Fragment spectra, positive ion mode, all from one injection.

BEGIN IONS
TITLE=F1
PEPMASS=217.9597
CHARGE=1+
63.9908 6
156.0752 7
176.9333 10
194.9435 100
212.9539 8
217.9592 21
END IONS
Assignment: Reads as inorganic or metal-containing ion. Estimated probability 0.80. RT 1.4 min.

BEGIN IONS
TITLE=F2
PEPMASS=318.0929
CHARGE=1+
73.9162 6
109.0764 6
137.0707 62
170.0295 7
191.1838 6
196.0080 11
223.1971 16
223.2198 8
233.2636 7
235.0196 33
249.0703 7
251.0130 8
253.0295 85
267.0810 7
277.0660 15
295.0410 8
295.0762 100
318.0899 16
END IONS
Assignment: Fragments with one fitting formula: 109.0764 C6H9N2+. No formula scored well. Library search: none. RT 1.6 min.

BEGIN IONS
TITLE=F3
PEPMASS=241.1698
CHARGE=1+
105.0702 100 C8H9+
139.1235 7 C8H15N2+
152.0586 10
169.8656 7
224.8179 11
224.8389 11
END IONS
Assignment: Ion C16H21N2+, likely [M+H]+ of C16H20N2; structure open. Estimated probability 0.83. RT 3.4 min.

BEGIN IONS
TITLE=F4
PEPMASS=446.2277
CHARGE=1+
91.0580 4
120.9660 17
175.0580 3
195.0027 16 C3H9NaO6P+
224.8282 9
283.2266 31 C17H31O3+
323.2180 6
385.1746 18 C17H31NaO6P+ (C2H7NO lost)
403.1851 100 C17H33NaO7P+ (C2H5N lost)
446.2268 6 precursor
END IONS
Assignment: Tentatively the lipid LPE 14:1 (C19H38NO7P, [M+Na]+). Estimated probability 0.55. RT 4.9 min.

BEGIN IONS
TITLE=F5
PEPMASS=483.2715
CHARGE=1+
55.0548 10 C4H7+
57.0704 6 C4H9+
69.0702 14 C5H9+
79.0549 5 C6H7+
81.0701 13 C6H9+
83.0859 13 C6H11+
95.0854 12 C7H11+
97.1012 12 C7H13+
98.9843 10 H4O4P+
109.1005 5 C8H13+
120.0808 5
121.1006 8 C9H13+
123.1158 5
135.1160 13 C10H15+
136.0754 16
155.0098 14 C3H8O5P+
186.0345 5
263.2141 5
303.3241 9
311.2578 100 C19H35O3+
467.3138 4
END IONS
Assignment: Tentatively the lipid LPG 16:1 (C22H43O9P, [M+H]+). Estimated probability 0.50. RT 5.4 min.

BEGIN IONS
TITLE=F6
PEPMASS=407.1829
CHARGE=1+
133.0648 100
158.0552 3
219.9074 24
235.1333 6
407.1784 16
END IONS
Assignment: Ranked ion formulas (unconfirmed): C23H28NaO5+ 0.20. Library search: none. RT 5.7 min.

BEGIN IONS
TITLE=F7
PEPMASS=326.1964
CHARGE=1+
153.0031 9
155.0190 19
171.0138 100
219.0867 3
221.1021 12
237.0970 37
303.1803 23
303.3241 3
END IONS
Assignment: Tentative composition C17H28NO5+. This spectrum alone may not be enough to confirm it. Much of the strong signal is not assigned to this ion. RT 5.8 min.

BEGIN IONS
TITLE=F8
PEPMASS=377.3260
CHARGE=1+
89.0601 100
107.0708 7 C4H11O3+
133.0859 31
151.0966 7 C6H15O4+
177.1123 4
195.1224 18 C8H19O5+
END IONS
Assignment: [M+H]+ of C21H44O5; a weak lead is 2-[2-[2-(2-tridecoxyethoxy)ethoxy]ethoxy]ethanol, CCCCCCCCCCCCCOCCOCCOCCOCCO or something close to it. Estimated probability 0.57. RT 6.1 min.
Structure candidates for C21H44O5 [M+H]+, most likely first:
  2-[2-[2-(2-tridecoxyethoxy)ethoxy]ethoxy]ethanol, CCCCCCCCCCCCCOCCOCCOCCOCCO (0.57)
  not listed (0.43)

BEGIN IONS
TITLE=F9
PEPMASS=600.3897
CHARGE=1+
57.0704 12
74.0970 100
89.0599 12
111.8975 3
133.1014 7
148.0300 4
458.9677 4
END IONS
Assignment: Ranked ion formulas (unconfirmed): C35H54NO7+ 0.71. If right, neutral C35H53NO7, [M+H]+. Assuming C35H54NO7+: assigned ions: 133.1014 C10H13+, 74.0970 C4H12N+, 57.0704 C4H9+. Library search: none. RT 6.1 min.

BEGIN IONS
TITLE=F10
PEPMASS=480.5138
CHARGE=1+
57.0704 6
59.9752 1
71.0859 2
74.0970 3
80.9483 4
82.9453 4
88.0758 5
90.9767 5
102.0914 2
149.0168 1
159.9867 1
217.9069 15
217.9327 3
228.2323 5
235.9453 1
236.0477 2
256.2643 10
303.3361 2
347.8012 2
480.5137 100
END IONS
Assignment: Ion C32H66NO+, likely [M+H]+ of C32H65NO; structure open. RT 6.8 min.

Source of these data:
Source: Escherichia coli
Instrument: Q Exactive HF
Preparation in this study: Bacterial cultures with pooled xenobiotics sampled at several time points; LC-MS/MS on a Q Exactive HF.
Method: Q Exactive HF
Treatment: control (no xenobiotics)
Time: time point 3
Study: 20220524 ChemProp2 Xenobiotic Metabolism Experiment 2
